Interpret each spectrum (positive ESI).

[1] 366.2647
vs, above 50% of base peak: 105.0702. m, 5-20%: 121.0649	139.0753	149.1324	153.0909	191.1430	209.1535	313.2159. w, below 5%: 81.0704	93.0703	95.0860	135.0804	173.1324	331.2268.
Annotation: Formula candidates: C21H36NO4+ 0.67. If C21H36NO4+: fragments: 313.2159 C21H29O2+, 209.1535 C13H21O2+, 191.1430 C13H19O+, 173.1324 C13H17+, 153.0909 C9H13O2+, 149.1324 C11H17+, 139.0753 C8H11O2+, 135.0804 C9H11O+, 121.0649 C8H9O+, 105.0702 C8H9+. Retention time: 392 s.

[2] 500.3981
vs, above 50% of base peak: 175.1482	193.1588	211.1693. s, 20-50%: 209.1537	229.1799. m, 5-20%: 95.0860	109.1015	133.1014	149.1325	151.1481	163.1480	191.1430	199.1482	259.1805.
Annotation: Fragments with one fitting formula: 163.1480 C12H19+, 151.1481 C11H19+, 149.1325 C11H17+, 133.1014 C10H13+, 109.1015 C8H13+, 95.0860 C7H11+. Retention time: 392 s.

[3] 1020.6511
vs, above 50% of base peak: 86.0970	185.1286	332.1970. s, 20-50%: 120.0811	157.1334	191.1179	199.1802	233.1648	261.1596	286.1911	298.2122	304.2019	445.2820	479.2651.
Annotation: Fragments with one fitting formula: 157.1334 C8H17N2O+, 120.0811 C8H10N+, 86.0970 C5H12N+. Retention time: 394 s.

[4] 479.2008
vs, above 50% of base peak: 237.0869 [C11H13N2O4+]. s, 20-50%: 136.0394 [C7H6NO2+]	164.0342 [C8H6NO3+]	265.0818 [C12H13N2O5+]. m, 5-20%: 105.0339 [C7H5O+]	154.0499 [C7H8NO3+]	182.0449 [C8H8NO4+]	188.0707 [C11H10NO2+]	191.0815 [C10H11N2O2+]. w, below 5%: 155.1067 [C9H15O2+]	169.1225	206.0810	209.0922	219.0767.
Annotation: [M+H]+ of C23H30N2O9; a weak lead is Antimycin A6a, CCC1C(=O)OC(C)C(NC(=O)c2cccc(NC=O)c2O)C(=O)OC(C)C1OC(=O)C(C)C or something close to it. Likely class: Benzene and substituted derivatives. (p = 0.52). Retention time: 394 s.
Candidates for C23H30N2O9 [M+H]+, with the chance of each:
  Antimycin A6a, CCC1C(=O)OC(C)C(NC(=O)c2cccc(NC=O)c2O)C(=O)OC(C)C1OC(=O)C(C)C 19%
  CCCC(=O)OC1C(C)OC(=O)C(NC(=O)c2cccc(NC=O)c2O)C(C)OC(=O)C1CC 10%
  CC(C)CC(=O)OC1C(C)OC(=O)C(NC(=O)c2cccc(NC=O)c2O)C(C)OC(=O)C1C 4%
  CCC1C(=O)OC(C)C(NC(=O)c2cccc(NC=O)c2O)C(=O)OC(C)C1CCCC(=O)O 4%
  CCCCC1C(=O)OC(C)C(NC(=O)c2cccc(NC=O)c2O)C(=O)OC(C)C1OC(C)=O 3%
  other 60%

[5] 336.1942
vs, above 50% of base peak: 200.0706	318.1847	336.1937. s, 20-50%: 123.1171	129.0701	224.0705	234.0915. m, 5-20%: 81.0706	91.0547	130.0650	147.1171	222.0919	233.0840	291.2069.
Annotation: Losses from the precursor: H2O to 318.1847. Formula candidates: C14H30N3O4S+ 0.53. Top candidate: [M+H]+ of C14H29N3O4S. If C14H30N3O4S+: assigned ions: 318.1847 C14H28N3O3S+, 234.0915 C8H16N3O3S+, 233.0840 C10H17O4S+, 224.0705 C6H14N3O4S+, 200.0706 C4H14N3O4S+, 147.1171 C11H15+, 130.0650 C9H8N+, 129.0701 C10H9+, 123.1171 C9H15+, 91.0547 C7H7+, 81.0706 C6H9+. Retention time: 395 s.

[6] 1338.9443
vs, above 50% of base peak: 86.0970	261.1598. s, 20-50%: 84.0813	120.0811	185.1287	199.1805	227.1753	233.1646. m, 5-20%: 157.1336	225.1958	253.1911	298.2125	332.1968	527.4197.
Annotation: Fragments with one fitting formula: 157.1336 C8H17N2O+, 120.0811 C8H10N+, 86.0970 C5H12N+, 84.0813 C5H10N+. Retention time: 395 s.

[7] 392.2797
vs, above 50% of base peak: 130.0651 [C9H8N+]	144.0443 [C9H6NO+]	225.1485 [C13H21O3+]	299.2003 [C20H27O2+ loss of C3H11NO2]. s, 20-50%: 105.0704 [C8H9+]	111.0443 [C6H7O2+]	149.0233 [C8H5O3+]	197.1532 [C12H21O2+]	374.2126. m, 5-20%: 131.0854 [C10H11+]	201.1636 [C15H21+]	219.1745 [C15H23O+]	351.1564	392.2791 [precursor].
Annotation: Best ion formula, uncertain: C23H38NO4+. (p = 0.63). Retention time: 396 s.

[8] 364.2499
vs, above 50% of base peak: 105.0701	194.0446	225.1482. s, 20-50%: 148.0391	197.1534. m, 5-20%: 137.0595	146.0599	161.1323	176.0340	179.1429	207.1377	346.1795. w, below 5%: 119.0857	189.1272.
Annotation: Fragments with one fitting formula: 161.1323 C12H17+, 105.0701 C8H9+. Retention time: 396 s.

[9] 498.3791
vs, above 50% of base peak: 209.1536 [C13H21O2+]. s, 20-50%: 191.1430 [C13H19O+]	227.1640 [C13H23O3+]. m, 5-20%: 95.0860 [C7H11+]	139.0754 [C8H11O2+]	149.1324 [C11H17+]	153.0909 [C9H13O2+]	163.1480 [C12H19+]	164.0931	173.1326 [C13H17+]	203.1793 [C15H23+]	498.3774 [precursor]. w, below 5%: 107.0859 [C8H11+]	121.0650 [C8H9O+].
Annotation: Likely formula C28H48O6 ([M+NH4]+, ion C28H52NO6+). (p = 0.88). Retention time: 398 s.

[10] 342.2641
vs, above 50% of base peak: 191.1429	209.1535 [C13H21O2+]. s, 20-50%: 87.0447 [C4H7O2+]	119.0855 [C9H11+]	147.0803 [C10H11O+]	149.1327 [C11H17+]	163.1482 [C12H19+]	214.0860	342.2627 [precursor]. m, 5-20%: 81.0705 [C6H9+]	83.0861 [C6H11+]	95.0860 [C7H11+]	109.1014 [C8H13+]	123.1170 [C9H15+].
Annotation: Best ion formula, uncertain: C19H36NO4+. (p = 0.75). Retention time: 399 s.

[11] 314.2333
vs, above 50% of base peak: 149.1325 [C11H17+]	163.1481 [C12H19+]	191.1430	209.1536 [C13H21O2+]. s, 20-50%: 81.0705 [C6H9+]	93.0704 [C7H9+]	107.0858 [C8H11+]	123.1170 [C9H15+]	173.1325. m, 5-20%: 83.0861 [C6H11+]	95.0860 [C7H11+]	121.1014 [C9H13+]	125.0599 [C7H9O2+]	139.0753 [C8H11O2+].
Annotation: Likely formula C17H28O4 ([M+NH4]+, ion C17H32NO4+). (p = 0.99). Retention time: 401 s.

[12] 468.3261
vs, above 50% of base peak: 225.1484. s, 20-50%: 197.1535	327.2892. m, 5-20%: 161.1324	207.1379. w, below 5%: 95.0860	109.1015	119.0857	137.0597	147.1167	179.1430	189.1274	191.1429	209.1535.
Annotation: Fragments with one fitting formula: 161.1324 C12H17+. Formula candidates: C25H46N3O3S+ 0.13. Retention time: 401 s.

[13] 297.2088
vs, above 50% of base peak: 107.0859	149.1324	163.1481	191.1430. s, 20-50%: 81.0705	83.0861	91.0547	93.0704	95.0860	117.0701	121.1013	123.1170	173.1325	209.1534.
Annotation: Fragments with one fitting formula: 163.1481 C12H19+, 149.1324 C11H17+, 123.1170 C9H15+, 121.1013 C9H13+, 107.0859 C8H11+, 95.0860 C7H11+, 93.0704 C7H9+, 91.0547 C7H7+, 83.0861 C6H11+, 81.0705 C6H9+. Retention time: 401 s.

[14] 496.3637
vs, above 50% of base peak: 225.1485 [C13H21O3+]. m, 5-20%: 197.1536 [C12H21O2+]	207.1378 [C13H19O2+]	209.1535 [C13H21O2+]	355.2850 [C21H39O4+]	496.3642 [precursor]. w, below 5%: 81.0705	95.0861	161.1323 [C12H17+]	179.1432	189.1274	191.1425	227.1644	243.1593 [C13H23O4+].
Annotation: Best ion formula, uncertain: C28H50NO6+. (p = 0.52). Retention time: 402 s.

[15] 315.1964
vs, above 50% of base peak: 91.0547 [C7H7+]	117.0701 [C9H9+]	185.0597 [C12H9O2+]	251.1793 [C19H23+ loss of CH2O2 + H2O]. s, 20-50%: 129.0700 [C10H9+]	141.0699 [C11H9+]	149.1325 [C11H17+]	157.0648 [C11H9O+]	181.1012 [C14H13+]	187.0753 [C12H11O2+]	195.1168 [C15H15+]	209.0960	223.1118	279.1743 [C20H23O+ loss of 2 H2O].
Annotation: Best ion formula, uncertain: C20H27O3+. (p = 0.79). Retention time: 404 s.

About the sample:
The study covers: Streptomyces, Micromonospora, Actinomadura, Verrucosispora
Acquired on: Q Exactive
Sample: time: 7 days; medium: medium A1; extract: ethyl acetate; material: bacterial culture crude extract; strain: PTE-036; method: Q Exactive, C18, positive mode
Study: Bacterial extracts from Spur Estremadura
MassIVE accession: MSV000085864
